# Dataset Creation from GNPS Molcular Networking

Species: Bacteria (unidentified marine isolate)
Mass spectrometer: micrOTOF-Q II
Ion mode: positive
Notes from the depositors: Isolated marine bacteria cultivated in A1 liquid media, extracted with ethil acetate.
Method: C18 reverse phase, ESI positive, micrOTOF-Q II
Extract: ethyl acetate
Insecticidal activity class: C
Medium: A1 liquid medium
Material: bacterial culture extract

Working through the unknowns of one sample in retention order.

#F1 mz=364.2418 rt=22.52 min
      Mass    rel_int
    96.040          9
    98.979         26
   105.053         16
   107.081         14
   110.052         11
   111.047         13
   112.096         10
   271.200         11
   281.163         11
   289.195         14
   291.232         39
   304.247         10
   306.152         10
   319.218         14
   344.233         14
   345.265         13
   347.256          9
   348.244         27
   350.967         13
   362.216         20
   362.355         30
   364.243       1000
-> Precursor loses HF to 344.233, CH3NO to 319.218. Low-mass fragments fit 105.053 C4H9O3+. Formula: undetermined. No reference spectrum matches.

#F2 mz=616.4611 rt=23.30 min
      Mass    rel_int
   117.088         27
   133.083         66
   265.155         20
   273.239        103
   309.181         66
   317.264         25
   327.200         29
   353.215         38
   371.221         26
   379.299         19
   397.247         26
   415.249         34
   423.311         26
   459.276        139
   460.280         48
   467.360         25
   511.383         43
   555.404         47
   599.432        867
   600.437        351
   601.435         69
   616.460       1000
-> Tentatively CCCCCCCCCCOCCOCCOCCOCCOCCOCCOCCOCCOCCOCCO or a related isomer (C30H62O11, [M+NH4]+).
Possible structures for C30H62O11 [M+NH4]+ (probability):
CCCCCCCCCCOCCOCCOCCOCCOCCOCCOCCOCCOCCOCCO 51%
none of these 49%
Peaks:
m/z 273.239 C16H33O3+
m/z 309.181 C21H25O2+
m/z 459.276 C20H43O11+
m/z 511.383 C26H55O9+
m/z 555.404 C28H59O10+
m/z 599.432 C30H63O11+
m/z 616.460 C30H66NO11+ (precursor)

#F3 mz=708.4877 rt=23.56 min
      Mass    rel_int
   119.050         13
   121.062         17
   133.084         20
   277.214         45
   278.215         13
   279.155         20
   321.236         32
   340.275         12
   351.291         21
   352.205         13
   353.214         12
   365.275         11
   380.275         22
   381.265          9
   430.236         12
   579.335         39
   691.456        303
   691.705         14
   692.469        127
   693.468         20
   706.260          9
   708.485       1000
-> Best ion formula, uncertain: C36H70NO12+.
Possible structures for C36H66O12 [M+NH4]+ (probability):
Octoxynol-11, CC(C)(C)CC(C)(C)c1ccc(OCCOCCOCCOCCOCCOCCOCCOCCOCCOCCOCCO)cc1 27%
CCCCCCCCc1ccc(OCCOCCOCCOCCOCCOCCOCCOCCOCCOCCOCCO)cc1 25%
none of these 48%
Peaks:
m/z 119.050 C8H7O+
m/z 133.084 C6H13O3+
m/z 277.214 C18H29O2+
m/z 279.155 C16H23O4+
m/z 352.205 C26H26N+
m/z 380.275 C22H38NO4+
m/z 579.335 C28H51O12+
m/z 691.456 C36H67O12+
m/z 708.485 C36H70NO12+ (precursor)

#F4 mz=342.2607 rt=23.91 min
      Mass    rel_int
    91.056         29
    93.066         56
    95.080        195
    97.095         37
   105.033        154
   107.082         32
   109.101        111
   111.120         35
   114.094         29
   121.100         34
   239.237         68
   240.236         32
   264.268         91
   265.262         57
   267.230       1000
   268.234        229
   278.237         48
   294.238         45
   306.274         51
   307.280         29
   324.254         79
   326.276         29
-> Formula candidates: C19H36NO4+ (50% of fragment height). The first would be C19H35NO4 as [M+H]+. Assuming C19H36NO4+: fragments: 324.254 C19H34NO3+, 294.238 C18H32NO2+, 267.230 C17H31O2+, 264.268 C18H34N+, 239.237 C16H31O+, 109.101 C8H13+, 105.033 C7H5O+. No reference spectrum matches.

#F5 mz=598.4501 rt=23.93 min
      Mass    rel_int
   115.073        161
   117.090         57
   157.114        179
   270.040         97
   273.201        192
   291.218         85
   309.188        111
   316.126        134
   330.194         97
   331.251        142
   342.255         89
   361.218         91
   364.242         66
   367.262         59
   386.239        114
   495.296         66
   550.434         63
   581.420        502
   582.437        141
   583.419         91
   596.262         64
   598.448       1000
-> Best ion formula, uncertain: C30H64NO10+. This ion alone may not settle the call.

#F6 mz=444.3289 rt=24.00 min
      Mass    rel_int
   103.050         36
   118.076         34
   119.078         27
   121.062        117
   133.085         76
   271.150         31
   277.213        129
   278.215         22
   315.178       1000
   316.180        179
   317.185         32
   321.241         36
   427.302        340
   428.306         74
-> [M+NH4]+ of C24H42O6, probably CC(C)(C)CC(C)(C)c1ccc(OCCOCCOCCOCCOCCO)cc1.
Possible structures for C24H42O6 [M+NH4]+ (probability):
CC(C)(C)CC(C)(C)c1ccc(OCCOCCOCCOCCOCCO)cc1 74%
none of these 26%
Peaks:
m/z 315.178 C16H27O6+
m/z 427.302 C24H43O6+

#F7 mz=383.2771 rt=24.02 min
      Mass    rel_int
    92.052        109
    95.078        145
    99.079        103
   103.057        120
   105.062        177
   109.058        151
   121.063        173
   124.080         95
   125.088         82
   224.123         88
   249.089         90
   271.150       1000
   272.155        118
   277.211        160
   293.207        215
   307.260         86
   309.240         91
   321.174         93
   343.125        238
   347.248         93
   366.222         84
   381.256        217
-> Best ion formula, uncertain: C22H39O5+. This ion alone may not settle the call.
Peaks:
m/z 99.079 C6H11O+
m/z 121.063 C8H9O+
m/z 271.150 C14H23O5+
m/z 293.207 C18H29O3+
m/z 307.260 C20H35O2+
m/z 309.240 C19H33O3+

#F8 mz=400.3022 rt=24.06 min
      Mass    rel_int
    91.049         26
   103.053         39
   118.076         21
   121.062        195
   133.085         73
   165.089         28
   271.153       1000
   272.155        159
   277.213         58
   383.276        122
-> [M+NH4]+ of C22H38O5; best candidate, uncertain: Triton X-45(n=4), CC(C)(C)CC(C)(C)c1ccc(OCCOCCOCCOCCO)cc1. Class: Benzene and substituted derivatives.
Possible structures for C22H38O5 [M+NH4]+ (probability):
Triton X-45(n=4), CC(C)(C)CC(C)(C)c1ccc(OCCOCCOCCOCCO)cc1 65%
CCCCCC(C)(C)c1ccc(OCCOCCOCCOCCO)cc1 3%
none of these 32%
Peaks:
m/z 121.062 C8H9O+
m/z 271.153 C14H23O5+
m/z 383.276 C22H39O5+

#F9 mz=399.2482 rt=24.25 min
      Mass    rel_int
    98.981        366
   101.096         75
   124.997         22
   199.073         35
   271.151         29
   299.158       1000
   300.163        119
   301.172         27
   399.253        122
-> Tentatively Tri(butoxyethyl)phosphate, CCCCOCCOP(=O)(OCCOCCCC)OCCOCCCC or a related isomer (C18H39O7P, [M+H]+). Class: Organic phosphoric acids and derivatives.
Possible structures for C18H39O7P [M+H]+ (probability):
Tri(butoxyethyl)phosphate, CCCCOCCOP(=O)(OCCOCCCC)OCCOCCCC 60%
tris[1-(2-methylpropoxy)ethyl] phosphate, CC(C)COC(C)OP(=O)(OC(C)OCC(C)C)OC(C)OCC(C)C 8%
none of these 32%
Peaks:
m/z 101.096 C6H13O+
m/z 299.158 C12H28O6P+
m/z 399.253 C18H40O7P+ (precursor)

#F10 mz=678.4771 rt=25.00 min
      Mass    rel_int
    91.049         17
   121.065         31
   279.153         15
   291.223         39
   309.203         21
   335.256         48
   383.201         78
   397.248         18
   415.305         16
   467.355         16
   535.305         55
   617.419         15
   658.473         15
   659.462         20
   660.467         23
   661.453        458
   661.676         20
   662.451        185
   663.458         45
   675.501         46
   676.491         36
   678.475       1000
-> The ion is C35H68NO11+. A better scan would help confirm this.
Peaks:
m/z 121.065 C8H9O+
m/z 309.203 C18H29O4+
m/z 335.256 C21H35O3+
m/z 535.305 C26H47O11+
m/z 660.467 C35H66NO10+
m/z 661.453 C35H65O11+
m/z 662.451 C34H64NO11+
m/z 678.475 C35H68NO11+ (precursor)

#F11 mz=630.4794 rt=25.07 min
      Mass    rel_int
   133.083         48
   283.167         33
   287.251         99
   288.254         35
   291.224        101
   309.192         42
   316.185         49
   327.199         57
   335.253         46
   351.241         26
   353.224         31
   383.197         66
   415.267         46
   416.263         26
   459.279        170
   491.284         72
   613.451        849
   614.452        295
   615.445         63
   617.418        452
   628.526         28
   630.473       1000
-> C31H68NO11+; most likely C31H64O11 as [M+NH4]+. No structure assigned.
Possible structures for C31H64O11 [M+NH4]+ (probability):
CCCCCCCCCCCOCCOCCOCCOCCOCCOCCOCCOCCOCCOCCO 51%
none of these 49%
Peaks:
m/z 327.199 C14H31O8+
m/z 335.253 C21H35O3+
m/z 459.279 C20H43O11+
m/z 613.451 C31H65O11+
m/z 630.473 C31H68NO11+ (precursor)

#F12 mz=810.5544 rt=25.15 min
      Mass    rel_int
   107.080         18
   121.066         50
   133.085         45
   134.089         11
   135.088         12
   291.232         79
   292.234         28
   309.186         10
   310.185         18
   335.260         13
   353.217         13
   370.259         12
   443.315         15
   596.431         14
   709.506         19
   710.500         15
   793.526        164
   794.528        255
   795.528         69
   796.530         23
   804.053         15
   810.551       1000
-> Best ion formula, uncertain: C41H80NO14+.
Peaks:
m/z 121.066 C8H9O+
m/z 133.085 C6H13O3+
m/z 291.232 C19H31O2+
m/z 310.185 C13H28NO7+
m/z 353.217 C16H33O8+
m/z 370.259 C20H36NO5+
m/z 443.315 C28H43O4+
m/z 596.431 C30H62NO10+
m/z 709.506 C37H73O12+
m/z 710.500 C36H72NO12+
m/z 793.526 C41H77O14+
m/z 794.528 C40H76NO14+
m/z 810.551 C41H80NO14+ (precursor)

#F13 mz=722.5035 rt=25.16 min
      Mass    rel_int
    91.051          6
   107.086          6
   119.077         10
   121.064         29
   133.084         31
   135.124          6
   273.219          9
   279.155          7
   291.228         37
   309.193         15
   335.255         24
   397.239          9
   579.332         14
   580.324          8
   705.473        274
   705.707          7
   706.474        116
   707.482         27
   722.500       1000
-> Best ion formula, uncertain: C37H72NO12+.
Peaks:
m/z 121.064 C8H9O+
m/z 133.084 C6H13O3+
m/z 291.228 C19H31O2+
m/z 335.255 C21H35O3+
m/z 579.332 C28H51O12+
m/z 705.473 C37H69O12+
m/z 722.500 C37H72NO12+ (precursor)

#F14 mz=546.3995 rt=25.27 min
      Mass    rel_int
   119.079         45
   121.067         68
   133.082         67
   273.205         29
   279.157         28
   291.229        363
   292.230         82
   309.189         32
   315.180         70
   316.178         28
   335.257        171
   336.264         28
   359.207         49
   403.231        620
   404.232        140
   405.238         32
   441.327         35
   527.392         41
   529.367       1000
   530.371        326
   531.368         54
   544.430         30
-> C29H56NO8+; most likely C29H52O8 as [M+NH4]+. No structure assigned.
Possible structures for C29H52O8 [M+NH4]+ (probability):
CCCCCCC(C)(C)c1ccc(OCCOCCOCCOCCOCCOCCOCCO)cc1 8%
CCCCCCCCCc1ccc(OCCOCCOCCOCCOCCOCCOCCO)cc1 5%
none of these 87%
Peaks:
m/z 291.229 C19H31O2+
m/z 315.180 C16H27O6+
m/z 359.207 C18H31O7+
m/z 403.231 C20H35O8+
m/z 529.367 C29H53O8+

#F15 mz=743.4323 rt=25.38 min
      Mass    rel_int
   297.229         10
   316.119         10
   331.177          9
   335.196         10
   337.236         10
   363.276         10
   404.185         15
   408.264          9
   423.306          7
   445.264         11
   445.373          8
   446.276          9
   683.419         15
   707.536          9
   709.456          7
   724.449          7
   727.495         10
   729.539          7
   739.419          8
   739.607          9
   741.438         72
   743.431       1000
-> Best ion formula, uncertain: C37H68KO12+. This ion alone may not settle the call.

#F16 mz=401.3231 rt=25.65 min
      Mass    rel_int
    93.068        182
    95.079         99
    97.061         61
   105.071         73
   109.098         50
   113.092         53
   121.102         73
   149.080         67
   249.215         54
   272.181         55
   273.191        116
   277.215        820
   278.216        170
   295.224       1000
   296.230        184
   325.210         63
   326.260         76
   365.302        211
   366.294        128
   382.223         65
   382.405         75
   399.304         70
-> Precursor loses 2 H2O to 365.302. Low-mass fragments fit 121.102 C9H13+. Formula: undetermined. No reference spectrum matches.

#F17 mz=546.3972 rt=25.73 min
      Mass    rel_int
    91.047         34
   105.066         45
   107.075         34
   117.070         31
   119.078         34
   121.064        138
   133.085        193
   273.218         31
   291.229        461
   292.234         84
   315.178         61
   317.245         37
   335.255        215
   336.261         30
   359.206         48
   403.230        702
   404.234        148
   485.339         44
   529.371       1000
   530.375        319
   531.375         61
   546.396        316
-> C29H56NO8+; most likely C29H52O8 as [M+NH4]+. No structure assigned. Class: Benzene and substituted derivatives.
Possible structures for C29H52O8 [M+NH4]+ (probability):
CCCCCCC(C)(C)c1ccc(OCCOCCOCCOCCOCCOCCOCCO)cc1 8%
CCCCCCCCCc1ccc(OCCOCCOCCOCCOCCOCCOCCO)cc1 5%
none of these 87%
Peaks:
m/z 121.064 C8H9O+
m/z 291.229 C19H31O2+
m/z 315.178 C16H27O6+
m/z 359.206 C18H31O7+
m/z 403.230 C20H35O8+
m/z 529.371 C29H53O8+
m/z 546.396 C29H56NO8+ (precursor)

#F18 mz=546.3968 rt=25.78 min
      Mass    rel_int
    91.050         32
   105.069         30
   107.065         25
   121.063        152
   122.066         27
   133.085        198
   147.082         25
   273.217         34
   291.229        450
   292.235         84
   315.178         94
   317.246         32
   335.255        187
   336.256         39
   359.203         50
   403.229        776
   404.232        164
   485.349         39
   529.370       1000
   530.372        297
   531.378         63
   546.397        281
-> C29H56NO8+; most likely C29H52O8 as [M+NH4]+. No structure assigned.
Possible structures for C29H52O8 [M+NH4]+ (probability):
CCCCCCC(C)(C)c1ccc(OCCOCCOCCOCCOCCOCCOCCO)cc1 8%
CCCCCCCCCc1ccc(OCCOCCOCCOCCOCCOCCOCCO)cc1 5%
none of these 87%
Peaks:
m/z 121.063 C8H9O+
m/z 291.229 C19H31O2+
m/z 315.178 C16H27O6+
m/z 359.203 C18H31O7+
m/z 403.229 C20H35O8+
m/z 529.370 C29H53O8+
m/z 546.397 C29H56NO8+ (precursor)

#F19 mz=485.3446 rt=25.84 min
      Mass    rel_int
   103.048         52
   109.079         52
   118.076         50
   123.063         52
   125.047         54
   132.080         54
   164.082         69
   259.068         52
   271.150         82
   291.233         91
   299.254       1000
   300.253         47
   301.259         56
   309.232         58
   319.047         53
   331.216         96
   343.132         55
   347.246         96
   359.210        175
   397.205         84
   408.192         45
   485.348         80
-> Best ion formula, uncertain: C27H49O7+. This ion alone may not settle the call.
Peaks:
m/z 123.063 C4H11O4+
m/z 271.150 C14H23O5+
m/z 291.233 C19H31O2+
m/z 299.254 C18H35O3+
m/z 485.348 C27H49O7+ (precursor)

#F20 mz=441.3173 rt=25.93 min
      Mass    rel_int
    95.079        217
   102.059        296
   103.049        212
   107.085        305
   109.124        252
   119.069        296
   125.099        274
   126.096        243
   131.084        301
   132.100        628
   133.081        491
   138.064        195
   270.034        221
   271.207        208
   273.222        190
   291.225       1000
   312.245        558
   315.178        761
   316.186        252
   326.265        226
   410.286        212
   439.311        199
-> Best ion formula, uncertain: C25H45O6+. This ion alone may not settle the call. Some main peaks are unassigned, so the spectrum may be mixed.

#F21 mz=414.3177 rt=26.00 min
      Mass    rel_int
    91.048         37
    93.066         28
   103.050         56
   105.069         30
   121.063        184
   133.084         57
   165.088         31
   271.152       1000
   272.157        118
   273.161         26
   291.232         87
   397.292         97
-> Tentatively CCCCCCC(C)(C)c1ccc(OCCOCCOCCOCCO)cc1 or a related isomer (C23H40O5, [M+NH4]+).
Possible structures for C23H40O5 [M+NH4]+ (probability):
CCCCCCC(C)(C)c1ccc(OCCOCCOCCOCCO)cc1 41%
none of these 59%
Peaks:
m/z 121.063 C8H9O+
m/z 271.152 C14H23O5+
m/z 397.292 C23H41O5+

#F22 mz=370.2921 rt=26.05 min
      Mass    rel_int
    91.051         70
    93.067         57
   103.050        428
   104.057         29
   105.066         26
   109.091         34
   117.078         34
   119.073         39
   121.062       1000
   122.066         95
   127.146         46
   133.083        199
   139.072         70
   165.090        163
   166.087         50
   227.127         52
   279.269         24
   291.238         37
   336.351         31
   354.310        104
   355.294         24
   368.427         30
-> Best ion formula, uncertain: C21H40NO4+. This spectrum alone may not be enough to confirm it. Some main peaks are unassigned, so the spectrum may be mixed.
